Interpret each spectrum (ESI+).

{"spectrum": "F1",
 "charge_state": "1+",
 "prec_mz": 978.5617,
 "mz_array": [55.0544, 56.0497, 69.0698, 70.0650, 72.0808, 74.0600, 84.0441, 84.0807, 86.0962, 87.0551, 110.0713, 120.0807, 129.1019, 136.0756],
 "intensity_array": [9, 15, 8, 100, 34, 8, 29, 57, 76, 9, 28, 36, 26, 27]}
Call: Small ions: 136.0756 C8H10NO+, 129.1019 C6H13N2O+, 120.0807 C8H10N+, 110.0713 C5H8N3+, 87.0551 C3H7N2O+, 86.0962 C5H12N+, 84.0807 C5H10N+, 84.0441 C4H6NO+, 74.0600 C3H8NO+, 72.0808 C4H10N+, 70.0650 C4H8N+, 69.0698 C5H9+, 56.0497 C3H6N+, 55.0544 C4H7+. Often a marker: 136.0756 (tyrosine immonium), 120.0807 (phenylalanine immonium), 110.0713 (histidine immonium); isomers are possible. RT = 5.0 min

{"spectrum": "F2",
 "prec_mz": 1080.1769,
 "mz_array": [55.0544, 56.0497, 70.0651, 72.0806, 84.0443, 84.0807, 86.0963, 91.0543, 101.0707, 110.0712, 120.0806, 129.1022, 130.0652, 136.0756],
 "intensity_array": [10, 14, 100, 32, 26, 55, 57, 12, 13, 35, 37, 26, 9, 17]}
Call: Small ions: 136.0756 C8H10NO+, 130.0652 C9H8N+, 129.1022 C6H13N2O+, 120.0806 C8H10N+, 110.0712 C5H8N3+, 101.0707 C4H9N2O+, 91.0543 C7H7+, 86.0963 C5H12N+, 84.0807 C5H10N+, 84.0443 C4H6NO+, 72.0806 C4H10N+, 70.0651 C4H8N+, 56.0497 C3H6N+, 55.0544 C4H7+. Often a marker: 136.0756 (tyrosine immonium), 120.0806 (phenylalanine immonium), 110.0712 (histidine immonium); isomers are possible. RT = 5.1 min

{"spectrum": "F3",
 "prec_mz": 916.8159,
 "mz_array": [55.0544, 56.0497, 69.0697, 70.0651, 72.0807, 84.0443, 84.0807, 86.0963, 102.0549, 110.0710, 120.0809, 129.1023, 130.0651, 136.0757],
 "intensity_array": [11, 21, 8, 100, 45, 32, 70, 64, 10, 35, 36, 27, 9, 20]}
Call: Small ions: 136.0757 C8H10NO+, 130.0651 C9H8N+, 129.1023 C6H13N2O+, 120.0809 C8H10N+, 110.0710 C5H8N3+, 102.0549 C4H8NO2+, 86.0963 C5H12N+, 84.0807 C5H10N+, 84.0443 C4H6NO+, 72.0807 C4H10N+, 70.0651 C4H8N+, 69.0697 C5H9+, 56.0497 C3H6N+, 55.0544 C4H7+. Often a marker: 136.0757 (tyrosine immonium), 120.0809 (phenylalanine immonium), 110.0710 (histidine immonium); isomers are possible. RT = 5.1 min

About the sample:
Organism: Mus musculus
Instrument: Q Exactive
Preparation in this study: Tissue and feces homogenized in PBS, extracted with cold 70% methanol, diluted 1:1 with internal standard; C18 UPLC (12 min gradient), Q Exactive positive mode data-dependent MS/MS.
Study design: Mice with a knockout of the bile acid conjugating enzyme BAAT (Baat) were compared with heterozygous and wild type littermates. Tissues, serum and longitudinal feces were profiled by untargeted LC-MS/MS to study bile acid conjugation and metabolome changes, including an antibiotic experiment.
Extract: 70% methanol
Material: cecum
Project: BAAT knockout mouse metabolome
Keywords: Mouse, bile acid, BAAT
